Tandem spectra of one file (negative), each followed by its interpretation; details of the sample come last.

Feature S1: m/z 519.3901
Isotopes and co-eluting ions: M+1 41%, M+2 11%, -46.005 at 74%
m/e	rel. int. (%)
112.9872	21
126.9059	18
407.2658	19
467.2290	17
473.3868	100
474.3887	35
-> Composition C28H55O8-; not identified further. This scan alone may not settle the call. (p = 0.91). Observed at 558 s.
Annotated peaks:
- 112.9872 = C4HO4-
- 407.2658 = C20H39O8-
- 473.3868 = C27H53O6-

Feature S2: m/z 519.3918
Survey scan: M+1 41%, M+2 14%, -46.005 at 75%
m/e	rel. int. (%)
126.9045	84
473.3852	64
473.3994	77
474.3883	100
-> Tentative composition C28H55O8-. Observed at 560 s.

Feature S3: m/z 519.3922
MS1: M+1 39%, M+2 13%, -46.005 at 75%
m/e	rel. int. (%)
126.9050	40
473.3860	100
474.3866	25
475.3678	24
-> Tentative composition C28H55O8-. This scan alone may not settle the call. (p = 0.90). Observed at 561 s.
Annotated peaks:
- 473.3860 = C27H53O6-

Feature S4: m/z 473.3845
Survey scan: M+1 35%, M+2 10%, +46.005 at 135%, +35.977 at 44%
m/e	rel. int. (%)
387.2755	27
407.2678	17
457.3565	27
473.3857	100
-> Tentative composition C27H53O6-. Another ion of the same compound would help confirm this. Observed at 562 s.

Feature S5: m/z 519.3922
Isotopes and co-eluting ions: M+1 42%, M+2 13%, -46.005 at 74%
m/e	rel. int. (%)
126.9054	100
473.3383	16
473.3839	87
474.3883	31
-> Tentative composition C28H55O8-. Observed at 563 s.

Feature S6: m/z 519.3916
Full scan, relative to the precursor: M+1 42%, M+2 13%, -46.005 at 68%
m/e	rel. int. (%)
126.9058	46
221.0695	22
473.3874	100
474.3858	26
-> Tentative composition C28H55O8-. Observed at 565 s.

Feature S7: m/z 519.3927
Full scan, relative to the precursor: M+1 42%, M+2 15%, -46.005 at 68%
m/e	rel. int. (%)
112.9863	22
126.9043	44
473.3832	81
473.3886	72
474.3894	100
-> Composition C28H55O8-; not identified further. This scan alone may not settle the call. Observed at 567 s.

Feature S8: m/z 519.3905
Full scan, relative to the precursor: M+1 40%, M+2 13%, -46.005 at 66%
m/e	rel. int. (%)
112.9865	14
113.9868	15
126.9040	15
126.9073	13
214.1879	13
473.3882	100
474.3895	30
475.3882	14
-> Tentative composition C28H55O8-. This scan alone may not settle the call. Observed at 568 s.

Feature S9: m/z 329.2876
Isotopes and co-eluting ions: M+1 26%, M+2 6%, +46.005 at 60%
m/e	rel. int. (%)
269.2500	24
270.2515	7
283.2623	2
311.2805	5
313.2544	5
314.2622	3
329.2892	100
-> Tentative composition C19H38NO3-. What was isolated is the M+1 isotope of that ion. Observed at 570 s.

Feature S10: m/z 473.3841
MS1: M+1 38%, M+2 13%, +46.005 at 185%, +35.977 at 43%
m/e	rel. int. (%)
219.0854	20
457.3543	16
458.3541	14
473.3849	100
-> Tentative composition C27H53O6-. Another ion of the same compound would help confirm this. Observed at 572 s.

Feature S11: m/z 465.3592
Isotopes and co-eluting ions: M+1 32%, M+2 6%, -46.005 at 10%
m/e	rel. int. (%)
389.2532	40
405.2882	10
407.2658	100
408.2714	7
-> Composition C28H49O5-; not identified further. Another ion of the same compound would help confirm this. Some main peaks are unassigned, so the spectrum may be mixed. Observed at 573 s.

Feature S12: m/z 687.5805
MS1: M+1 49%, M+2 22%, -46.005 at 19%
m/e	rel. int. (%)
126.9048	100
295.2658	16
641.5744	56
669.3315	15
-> Tentative composition C40H79O8-. This scan alone may not settle the call. Some main peaks are unassigned, so the spectrum may be mixed. Observed at 575 s.

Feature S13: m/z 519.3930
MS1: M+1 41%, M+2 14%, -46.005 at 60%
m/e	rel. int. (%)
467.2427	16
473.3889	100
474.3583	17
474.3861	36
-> Tentative composition C28H55O8-. This scan alone may not settle the call. Observed at 575 s.

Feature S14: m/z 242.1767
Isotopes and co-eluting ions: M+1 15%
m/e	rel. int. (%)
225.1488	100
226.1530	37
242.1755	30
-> Ion C13H24NO3-, likely [M-H]- of C13H25NO3; structure open. Class: Fatty Acyls. This scan alone may not settle the call. (p = 0.93). Observed at 577 s.
Annotated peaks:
- 225.1488 = C13H21O3-
- 242.1755 = C13H24NO3- (precursor)
Candidates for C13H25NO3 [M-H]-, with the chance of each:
- 13-amino-13-oxotridecanoic acid, NC(=O)CCCCCCCCCCCC(=O)O (in silico): 0.13
- 2-amino-4-oxotridecanoic acid, CCCCCCCCCC(=O)CC(N)C(=O)O: 0.03
- other: 0.84

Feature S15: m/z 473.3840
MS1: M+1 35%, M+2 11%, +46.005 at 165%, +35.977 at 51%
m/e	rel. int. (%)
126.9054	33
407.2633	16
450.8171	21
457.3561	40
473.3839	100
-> Tentative composition C27H53O6-. Another ion of the same compound would help confirm this. Observed at 577 s.

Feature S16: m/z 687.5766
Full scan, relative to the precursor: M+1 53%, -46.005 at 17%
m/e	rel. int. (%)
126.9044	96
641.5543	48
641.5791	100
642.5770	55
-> Tentative composition C40H79O8-. This scan alone may not settle the call. Observed at 580 s.

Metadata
Species: Asparagopsis taxiformis
MS platform: Bruker timsTOF
Preparation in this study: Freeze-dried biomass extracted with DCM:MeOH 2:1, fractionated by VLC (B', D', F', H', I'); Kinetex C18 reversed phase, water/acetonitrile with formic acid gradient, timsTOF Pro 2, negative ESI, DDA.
Run details: sampling year: 2022; material: gametophyte thalli; time: Fall; site: Bat galim
Title: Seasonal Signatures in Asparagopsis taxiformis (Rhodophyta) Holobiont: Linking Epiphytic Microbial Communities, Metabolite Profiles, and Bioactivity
